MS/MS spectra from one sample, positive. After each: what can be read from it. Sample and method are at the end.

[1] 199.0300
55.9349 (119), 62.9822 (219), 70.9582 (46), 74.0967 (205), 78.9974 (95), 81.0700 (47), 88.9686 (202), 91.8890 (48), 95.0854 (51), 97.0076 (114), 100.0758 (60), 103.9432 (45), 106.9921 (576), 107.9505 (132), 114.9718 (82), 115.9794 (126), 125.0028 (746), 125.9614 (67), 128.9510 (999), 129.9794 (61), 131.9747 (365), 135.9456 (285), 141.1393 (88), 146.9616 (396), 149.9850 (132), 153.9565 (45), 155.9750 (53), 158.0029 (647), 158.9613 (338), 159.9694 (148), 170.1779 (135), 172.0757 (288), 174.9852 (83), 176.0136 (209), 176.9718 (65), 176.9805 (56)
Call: Unknown. Observed at 2.8 min.

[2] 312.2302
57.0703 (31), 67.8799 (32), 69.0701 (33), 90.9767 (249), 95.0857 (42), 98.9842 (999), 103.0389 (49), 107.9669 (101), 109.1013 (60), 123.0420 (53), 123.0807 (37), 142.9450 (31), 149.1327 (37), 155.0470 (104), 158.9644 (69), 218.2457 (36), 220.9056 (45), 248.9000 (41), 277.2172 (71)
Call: Ion C14H35NO4P+, likely [M+NH4]+ of C14H31O4P; structure open. (p = 0.82). Observed at 5.3 min.
Fragment ions: 155.0470 C4H12O4P+ | 109.1013 C8H13+ | 98.9842 H4O4P+ | 95.0857 C7H11+
Possible structures for C14H31O4P [M+NH4]+ (probability): dibutyl hexyl phosphate, CCCCCCOP(=O)(OCCCC)OCCCC: 27% | none of these: 73%

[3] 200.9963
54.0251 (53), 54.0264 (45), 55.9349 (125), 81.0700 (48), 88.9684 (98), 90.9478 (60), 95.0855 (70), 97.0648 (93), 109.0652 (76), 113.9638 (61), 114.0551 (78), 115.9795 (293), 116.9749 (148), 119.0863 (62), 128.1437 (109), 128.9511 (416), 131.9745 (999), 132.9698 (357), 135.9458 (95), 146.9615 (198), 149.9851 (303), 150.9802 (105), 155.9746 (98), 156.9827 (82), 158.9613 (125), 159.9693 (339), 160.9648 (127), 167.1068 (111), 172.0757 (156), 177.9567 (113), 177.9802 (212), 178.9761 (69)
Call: Reads as inorganic or metal-containing ion. (p = 0.80). Observed at 2.6 min.

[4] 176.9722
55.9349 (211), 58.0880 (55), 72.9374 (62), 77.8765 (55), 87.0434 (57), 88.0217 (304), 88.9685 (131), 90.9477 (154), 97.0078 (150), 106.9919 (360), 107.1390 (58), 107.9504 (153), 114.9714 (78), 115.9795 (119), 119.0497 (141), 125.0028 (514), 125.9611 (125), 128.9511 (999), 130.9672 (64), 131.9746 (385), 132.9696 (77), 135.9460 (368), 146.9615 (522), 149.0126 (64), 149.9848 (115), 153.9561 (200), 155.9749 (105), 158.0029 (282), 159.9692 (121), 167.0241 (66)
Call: Reads as inorganic or metal-containing ion. (p = 0.80). Observed at 2.3 min.

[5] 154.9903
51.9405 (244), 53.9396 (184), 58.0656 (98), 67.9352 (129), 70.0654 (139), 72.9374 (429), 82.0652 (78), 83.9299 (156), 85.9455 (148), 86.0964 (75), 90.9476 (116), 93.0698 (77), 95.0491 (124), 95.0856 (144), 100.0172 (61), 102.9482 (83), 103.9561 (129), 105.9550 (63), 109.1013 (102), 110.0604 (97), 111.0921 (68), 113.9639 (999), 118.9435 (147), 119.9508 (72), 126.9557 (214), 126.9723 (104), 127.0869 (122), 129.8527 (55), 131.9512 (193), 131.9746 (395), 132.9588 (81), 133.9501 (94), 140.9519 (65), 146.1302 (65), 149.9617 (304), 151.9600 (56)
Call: Reads as inorganic or metal-containing ion. (p = 0.80). Observed at 9.7 min.

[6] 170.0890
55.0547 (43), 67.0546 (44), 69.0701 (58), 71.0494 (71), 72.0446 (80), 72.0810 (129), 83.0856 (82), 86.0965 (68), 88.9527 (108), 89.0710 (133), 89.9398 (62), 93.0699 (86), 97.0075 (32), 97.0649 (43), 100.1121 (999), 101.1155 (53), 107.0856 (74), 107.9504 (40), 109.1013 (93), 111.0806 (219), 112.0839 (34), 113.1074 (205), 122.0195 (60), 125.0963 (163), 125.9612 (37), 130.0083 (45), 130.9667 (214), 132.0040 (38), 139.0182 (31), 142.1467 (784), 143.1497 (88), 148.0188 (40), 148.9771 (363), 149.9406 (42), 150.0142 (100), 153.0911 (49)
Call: By mass alone: 109.1013 C8H13+, 107.0856 C8H11+, 93.0699 C7H9+, 89.0710 C3H9N2O+, 72.0810 C4H10N+, 72.0446 C3H6NO+, 71.0494 C4H7O+. Observed at 2.4 min.

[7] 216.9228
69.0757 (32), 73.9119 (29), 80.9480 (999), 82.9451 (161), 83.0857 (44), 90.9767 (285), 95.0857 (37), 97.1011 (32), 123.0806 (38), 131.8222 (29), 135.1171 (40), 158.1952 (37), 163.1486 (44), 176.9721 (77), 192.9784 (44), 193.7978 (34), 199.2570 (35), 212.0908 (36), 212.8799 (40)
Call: Likely salt cluster ion: C2O2ClF3Na3+. (p = 0.97). Observed at 3.7 min.

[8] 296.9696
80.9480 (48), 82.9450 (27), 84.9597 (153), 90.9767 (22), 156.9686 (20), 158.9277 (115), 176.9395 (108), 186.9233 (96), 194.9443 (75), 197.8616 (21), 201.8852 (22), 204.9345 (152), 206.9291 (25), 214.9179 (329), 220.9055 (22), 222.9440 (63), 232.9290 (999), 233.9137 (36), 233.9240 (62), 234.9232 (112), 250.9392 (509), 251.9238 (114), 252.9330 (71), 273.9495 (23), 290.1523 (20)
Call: Reads as inorganic or metal-containing ion. (p = 0.80). Observed at 8.4 min.

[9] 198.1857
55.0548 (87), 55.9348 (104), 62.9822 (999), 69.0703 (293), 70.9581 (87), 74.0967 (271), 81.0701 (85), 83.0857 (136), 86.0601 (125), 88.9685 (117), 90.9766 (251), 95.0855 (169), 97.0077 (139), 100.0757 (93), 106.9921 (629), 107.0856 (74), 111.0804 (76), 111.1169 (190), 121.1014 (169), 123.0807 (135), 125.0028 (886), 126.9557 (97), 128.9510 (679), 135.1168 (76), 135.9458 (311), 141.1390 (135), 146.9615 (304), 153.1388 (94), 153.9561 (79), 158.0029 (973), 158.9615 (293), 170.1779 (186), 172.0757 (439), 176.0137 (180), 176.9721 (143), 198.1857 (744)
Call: Tentative composition C12H24NO+. A better scan would help confirm this. Much of the strong signal is not assigned to this ion. Observed at 4.8 min.

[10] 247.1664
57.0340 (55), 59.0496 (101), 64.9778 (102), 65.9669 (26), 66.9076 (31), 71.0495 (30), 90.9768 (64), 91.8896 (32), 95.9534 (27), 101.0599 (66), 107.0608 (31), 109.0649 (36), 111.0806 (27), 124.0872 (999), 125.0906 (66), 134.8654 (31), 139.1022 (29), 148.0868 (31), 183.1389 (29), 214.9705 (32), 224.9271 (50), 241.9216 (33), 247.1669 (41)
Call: Tentative composition C12H19N6+. (p = 0.79). Observed at 3.6 min.
Fragment ions: 247.1669 C12H19N6+ (precursor) | 124.0872 C6H10N3+

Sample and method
This injection: blank or medium control
